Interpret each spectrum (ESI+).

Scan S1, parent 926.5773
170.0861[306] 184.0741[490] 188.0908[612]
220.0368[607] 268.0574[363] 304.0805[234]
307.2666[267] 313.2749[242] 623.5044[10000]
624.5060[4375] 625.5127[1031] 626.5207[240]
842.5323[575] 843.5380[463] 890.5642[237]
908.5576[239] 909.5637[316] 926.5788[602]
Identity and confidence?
Tentatively CCC=CCC=CCC=CCC=CCC=CCC=CCCC(=O)OC(COC(=O)CCCCCCCCCCCCCCC)COP(=O)(O)OCCNCC1(O)OCC(O)C(O)C1O or a related isomer (C49H84NO13P, [M+H]+). Class: Glycerophospholipids. tR 10.3 min.
Structure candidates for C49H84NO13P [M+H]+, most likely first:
- CCC=CCC=CCC=CCC=CCC=CCC=CCCC(=O)OC(COC(=O)CCCCCCCCCCCCCCC)COP(=O)(O)OCCNCC1(O)OCC(O)C(O)C1O (57%)
- other (43%)
Annotated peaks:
- 188.0908 C8H14NO4+
- 220.0368 C7H11NO5P+
- 623.5044 C41H67O4+
- 842.5323 C48H77NO9P+
- 843.5380 C45H80O12P+
- 926.5788 C49H85NO13P+ precursor

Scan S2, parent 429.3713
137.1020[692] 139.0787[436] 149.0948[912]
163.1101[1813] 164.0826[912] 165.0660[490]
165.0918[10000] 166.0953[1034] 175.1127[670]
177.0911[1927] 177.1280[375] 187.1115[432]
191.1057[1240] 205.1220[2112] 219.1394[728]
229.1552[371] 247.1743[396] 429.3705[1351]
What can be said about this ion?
Ion formula C29H49O2+; adduct and structure open. Class: Prenol lipids. This scan alone may not settle the call. tR 13.2 min.
Structure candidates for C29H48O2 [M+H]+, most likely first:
- C=C(C)CCCC(C)CCCC(C)CCCC1(C)CCc2c(C)c(O)c(C)c(C)c2O1 (30%)
- C=C(C)C(CCC(C)CCCC(C)C)CCC1(C)CCc2c(C)c(O)c(C)c(C)c2O1 (3%)
- other (67%)
Annotated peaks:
- 165.0918 C10H13O2+
- 177.0911 C11H13O2+
- 187.1115 C13H15O+
- 191.1057 C12H15O2+
- 205.1220 C13H17O2+
- 429.3705 C29H49O2+ precursor

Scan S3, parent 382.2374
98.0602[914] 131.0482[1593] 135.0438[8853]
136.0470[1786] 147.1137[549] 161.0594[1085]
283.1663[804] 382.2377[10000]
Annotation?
Tentatively O=C(C=CC=CCCCCCCC=Cc1ccc2c(c1)OCO2)N1CCCC1 or a related isomer (C24H31NO3, [M+H]+). Class: Benzodioxoles. tR 7.9 min.
Structure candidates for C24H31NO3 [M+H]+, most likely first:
- O=C(C=CC=CCCCCCCC=Cc1ccc2c(c1)OCO2)N1CCCC1 (60%)
- CC(C)CNC(=O)C=CC=CCCCCC=CC=Cc1ccc2c(c1)OCO2 (in silico) (3%)
- other (37%)
Annotated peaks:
- 98.0602 C5H8NO+
- 131.0482 C9H7O+
- 135.0438 C8H7O2+
- 161.0594 C10H9O2+
- 382.2377 C24H32NO3+ precursor

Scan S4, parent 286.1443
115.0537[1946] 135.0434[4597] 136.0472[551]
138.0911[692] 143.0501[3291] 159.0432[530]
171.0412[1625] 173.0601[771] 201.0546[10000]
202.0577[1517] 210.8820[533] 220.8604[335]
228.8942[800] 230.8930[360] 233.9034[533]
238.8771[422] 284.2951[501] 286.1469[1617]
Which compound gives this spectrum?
Ion formula C17H20NO3+; adduct and structure open. Class: Benzodioxoles. This scan alone may not settle the call. tR 10.6 min.
Annotated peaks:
- 115.0537 C9H7+
- 135.0434 C8H7O2+
- 138.0911 C8H12NO+
- 159.0432 C10H7O2+
- 173.0601 C11H9O2+
- 201.0546 C12H9O3+

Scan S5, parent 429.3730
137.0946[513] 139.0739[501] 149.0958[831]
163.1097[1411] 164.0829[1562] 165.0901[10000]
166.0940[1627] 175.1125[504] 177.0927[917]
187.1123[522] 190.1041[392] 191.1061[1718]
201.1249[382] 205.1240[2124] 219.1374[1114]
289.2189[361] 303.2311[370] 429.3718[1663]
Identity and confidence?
Ion formula C29H49O2+; adduct and structure open. Class: Prenol lipids. This scan alone may not settle the call. tR 10.1 min.
Structure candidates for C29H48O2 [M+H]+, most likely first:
- Cc1c(C)c2c(c(C)c1O)CCC(C)(C=CCC(C)CCCC(C)CCCC(C)C)O2 (23%)
- other (77%)
Annotated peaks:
- 149.0958 C10H13O+
- 164.0829 C10H12O2+•
- 165.0901 C10H13O2+
- 175.1125 C12H15O+
- 187.1123 C13H15O+
- 191.1061 C12H15O2+
- 219.1374 C14H19O2+
- 429.3718 C29H49O2+ precursor

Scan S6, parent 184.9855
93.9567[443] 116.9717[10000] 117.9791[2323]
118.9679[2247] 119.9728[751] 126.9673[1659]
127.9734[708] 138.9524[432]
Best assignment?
Reads as inorganic or metal-containing ion. tR 12.8 min.

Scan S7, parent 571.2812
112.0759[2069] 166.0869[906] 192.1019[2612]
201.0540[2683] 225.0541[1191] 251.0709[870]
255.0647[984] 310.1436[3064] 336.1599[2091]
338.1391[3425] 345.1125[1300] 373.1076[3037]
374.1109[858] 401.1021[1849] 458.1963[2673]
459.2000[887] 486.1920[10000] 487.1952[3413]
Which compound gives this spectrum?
Tentatively O=C(C1C=CC(c2ccc3c(c2)OCO3)C(C=Cc2ccc3c(c2)OCO3)C1C(=O)N1CCCCC1)N1CCCCC1 or a related isomer (C34H38N2O6, [M+H]+). Class: Benzodioxoles. tR 7.2 min.
Structure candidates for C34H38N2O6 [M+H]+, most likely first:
- O=C(C1C=CC(c2ccc3c(c2)OCO3)C(C=Cc2ccc3c(c2)OCO3)C1C(=O)N1CCCCC1)N1CCCCC1 (29%)
- O=C(C1C=CC(c2ccc3c(c2)OCO3)C(C(=O)N2CCCCC2)C1C=Cc1ccc2c(c1)OCO2)N1CCCCC1 (13%)
- Pipercyclobutanamide A(rel), O=C(C=CC1C(C=Cc2ccc3c(c2)OCO3)C(C(=O)N2CCCCC2)C1c1ccc2c(c1)OCO2)N1CCCCC1 (5%)
- O=C(C=CC1C(c2ccc3c(c2)OCO3)C=CC(C(=O)N2CCCCC2)C1c1ccc2c(c1)OCO2)N1CCCCC1 (5%)
- O=C(C1C(C=Cc2ccc3c(c2)OCO3)C(C=Cc2ccc3c(c2)OCO3)C1C(=O)N1CCCCC1)N1CCCCC1 (3%)
- other (45%)
Annotated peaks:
- 112.0759 C6H10NO+
- 166.0869 C9H12NO2+
- 192.1019 C11H14NO2+
- 201.0540 C12H9O3+
- 225.0541 C14H9O3+
- 251.0709 C16H11O3+
- 255.0647 C15H11O4+
- 310.1436 C19H20NO3+
- 336.1599 C21H22NO3+
- 338.1391 C20H20NO4+
- 345.1125 C22H17O4+
- 373.1076 C23H17O5+
- 401.1021 C24H17O6+
- 458.1963 C28H28NO5+
- 486.1920 C29H28NO6+

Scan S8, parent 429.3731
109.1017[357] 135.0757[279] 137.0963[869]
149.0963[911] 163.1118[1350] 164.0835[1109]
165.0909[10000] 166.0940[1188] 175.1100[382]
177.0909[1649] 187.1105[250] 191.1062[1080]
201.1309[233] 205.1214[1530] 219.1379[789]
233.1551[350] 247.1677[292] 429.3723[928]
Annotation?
C29H49O2+; most likely C29H48O2 as [M+H]+. No structure assigned. tR 10.7 min.
Structure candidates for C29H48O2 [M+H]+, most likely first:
- C=C(C)CCCC(C)CCCC(C)CCCC1(C)CCc2c(C)c(O)c(C)c(C)c2O1 (30%)
- C=C(C)C(CCC(C)CCCC(C)C)CCC1(C)CCc2c(C)c(O)c(C)c(C)c2O1 (3%)
- other (67%)
Annotated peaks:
- 137.0963 C9H13O+
- 149.0963 C10H13O+
- 163.1118 C11H15O+
- 164.0835 C10H12O2+•
- 165.0909 C10H13O2+
- 177.0909 C11H13O2+
- 191.1062 C12H15O2+
- 205.1214 C13H17O2+
- 219.1379 C14H19O2+
- 429.3723 C29H49O2+ precursor

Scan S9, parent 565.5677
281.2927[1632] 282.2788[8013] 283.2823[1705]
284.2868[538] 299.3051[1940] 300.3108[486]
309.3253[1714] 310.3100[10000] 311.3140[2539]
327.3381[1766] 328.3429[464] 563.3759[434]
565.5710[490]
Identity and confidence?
Likely N-[2-(hexadecanoylamino)ethyl]octadecanamide, CCCCCCCCCCCCCCCCCC(=O)NCCNC(=O)CCCCCCCCCCCCCCC or a close isomer (C36H72N2O2, [M+H]+). Class: Fatty Acyls. tR 13.1 min.
Structure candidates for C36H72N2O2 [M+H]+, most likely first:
- N-[2-(hexadecanoylamino)ethyl]octadecanamide, CCCCCCCCCCCCCCCCCC(=O)NCCNC(=O)CCCCCCCCCCCCCCC (73%)
- other (27%)
Annotated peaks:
- 282.2788 C18H36NO+
- 299.3051 C18H39N2O+
- 309.3253 C20H41N2+
- 310.3100 C20H40NO+
- 565.5710 C36H73N2O2+ precursor

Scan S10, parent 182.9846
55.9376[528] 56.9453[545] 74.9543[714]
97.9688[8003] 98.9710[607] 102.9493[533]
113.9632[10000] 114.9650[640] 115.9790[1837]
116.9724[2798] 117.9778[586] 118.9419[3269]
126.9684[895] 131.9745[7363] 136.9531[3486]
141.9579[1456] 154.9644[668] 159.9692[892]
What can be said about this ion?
Reads as inorganic or metal-containing ion. tR 13.4 min.

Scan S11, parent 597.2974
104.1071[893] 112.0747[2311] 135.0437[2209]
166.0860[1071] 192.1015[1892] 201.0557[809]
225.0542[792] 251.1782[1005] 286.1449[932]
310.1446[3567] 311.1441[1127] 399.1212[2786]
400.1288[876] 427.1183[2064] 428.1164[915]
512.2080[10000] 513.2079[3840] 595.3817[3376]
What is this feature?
C36H41N2O6+; most likely C36H40N2O6 as [M+H]+. No structure assigned. tR 7.6 min.

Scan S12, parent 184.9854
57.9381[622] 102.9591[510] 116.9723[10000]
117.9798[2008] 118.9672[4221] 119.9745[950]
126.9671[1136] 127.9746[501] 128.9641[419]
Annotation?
Reads as inorganic or metal-containing ion. tR 12.2 min.

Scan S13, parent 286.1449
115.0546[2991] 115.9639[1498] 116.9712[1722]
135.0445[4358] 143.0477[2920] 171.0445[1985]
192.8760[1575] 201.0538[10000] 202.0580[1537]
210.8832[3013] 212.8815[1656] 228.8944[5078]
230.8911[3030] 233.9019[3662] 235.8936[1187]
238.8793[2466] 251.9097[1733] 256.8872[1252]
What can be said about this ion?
Ion formula C17H20NO3+; adduct and structure open. Much of the strong signal is not assigned to this ion. tR 11.1 min.

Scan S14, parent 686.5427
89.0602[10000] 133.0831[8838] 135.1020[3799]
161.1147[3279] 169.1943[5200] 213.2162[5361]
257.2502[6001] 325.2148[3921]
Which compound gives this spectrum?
Ion formula probably C35H76NO11+. Much of the strong signal is not assigned to this ion. tR 8.6 min.

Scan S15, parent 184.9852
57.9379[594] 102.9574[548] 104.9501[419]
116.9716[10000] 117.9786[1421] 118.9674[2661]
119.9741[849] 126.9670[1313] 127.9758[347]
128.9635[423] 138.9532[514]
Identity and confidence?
Reads as inorganic or metal-containing ion. tR 11.7 min.

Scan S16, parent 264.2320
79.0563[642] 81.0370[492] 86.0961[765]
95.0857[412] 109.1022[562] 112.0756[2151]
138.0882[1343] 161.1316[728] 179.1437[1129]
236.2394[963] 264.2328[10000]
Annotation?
A weak lead: FA 12:2 amide of piperidine, C17H29NO, [M+H]+. tR 7.9 min.
Annotated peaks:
- 86.0961 C5H12N+
- 95.0857 C7H11+
- 112.0756 C6H10NO+
- 161.1316 C12H17+
- 179.1437 C12H19O+
- 264.2328 C17H30NO+ precursor

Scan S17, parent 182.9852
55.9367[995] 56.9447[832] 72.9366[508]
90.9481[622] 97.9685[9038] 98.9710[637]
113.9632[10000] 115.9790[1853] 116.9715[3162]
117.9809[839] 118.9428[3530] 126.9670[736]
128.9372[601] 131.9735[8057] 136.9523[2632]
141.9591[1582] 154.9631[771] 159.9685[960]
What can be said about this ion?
Reads as inorganic or metal-containing ion. tR 13.4 min.

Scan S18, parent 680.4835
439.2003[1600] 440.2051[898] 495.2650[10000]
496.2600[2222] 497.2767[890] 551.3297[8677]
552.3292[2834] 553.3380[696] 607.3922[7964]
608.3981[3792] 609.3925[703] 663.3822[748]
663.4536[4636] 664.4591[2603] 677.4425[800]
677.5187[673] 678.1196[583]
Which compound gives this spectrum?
Ion formula probably C42H67NO4P+. tR 11.8 min.
Annotated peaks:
- 495.2650 C30H40O4P+
- 496.2600 C29H39NO4P+
- 551.3297 C34H48O4P+
- 607.3922 C38H56O4P+
- 663.4536 C42H64O4P+
- 664.4591 C42H65O4P+•

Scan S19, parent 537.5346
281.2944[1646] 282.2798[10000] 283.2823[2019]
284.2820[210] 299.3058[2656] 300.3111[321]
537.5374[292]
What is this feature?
Tentatively N-[2-(hexadecanoylamino)ethyl]hexadecanamide, CCCCCCCCCCCCCCCC(=O)NCCNC(=O)CCCCCCCCCCCCCCC or a related isomer (C34H68N2O2, [M+H]+). tR 11.9 min.
Structure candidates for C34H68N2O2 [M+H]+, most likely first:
- N-[2-(hexadecanoylamino)ethyl]hexadecanamide, CCCCCCCCCCCCCCCC(=O)NCCNC(=O)CCCCCCCCCCCCCCC (68%)
- other (32%)
Annotated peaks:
- 281.2944 C18H37N2+
- 282.2798 C18H36NO+
- 299.3058 C18H39N2O+
- 537.5374 C34H69N2O2+ precursor

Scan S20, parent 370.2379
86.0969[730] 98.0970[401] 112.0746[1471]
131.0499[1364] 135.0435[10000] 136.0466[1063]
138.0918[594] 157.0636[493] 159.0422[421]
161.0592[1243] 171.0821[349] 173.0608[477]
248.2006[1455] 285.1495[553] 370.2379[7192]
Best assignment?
Tentatively O=C(C=CCCCCCCC=Cc1ccc2c(c1)OCO2)N1CCCCC1 (C23H31NO3, [M+H]+). Class: Benzodioxoles. tR 7.8 min.
Structure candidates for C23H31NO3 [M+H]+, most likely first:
- O=C(C=CCCCCCCC=Cc1ccc2c(c1)OCO2)N1CCCCC1 (59%)
- other (41%)
Annotated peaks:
- 86.0969 C5H12N+
- 98.0970 C6H12N+
- 112.0746 C6H10NO+
- 131.0499 C9H7O+
- 135.0435 C8H7O2+
- 138.0918 C8H12NO+
- 157.0636 C11H9O+
- 161.0592 C10H9O2+
- 248.2006 C16H26NO+
- 370.2379 C23H32NO3+ precursor

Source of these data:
Source given for the study: food metagenome
Mass spectrometer: maXis
Preparation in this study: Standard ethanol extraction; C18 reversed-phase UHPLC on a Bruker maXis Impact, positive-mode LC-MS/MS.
Extract: ethanol
Method: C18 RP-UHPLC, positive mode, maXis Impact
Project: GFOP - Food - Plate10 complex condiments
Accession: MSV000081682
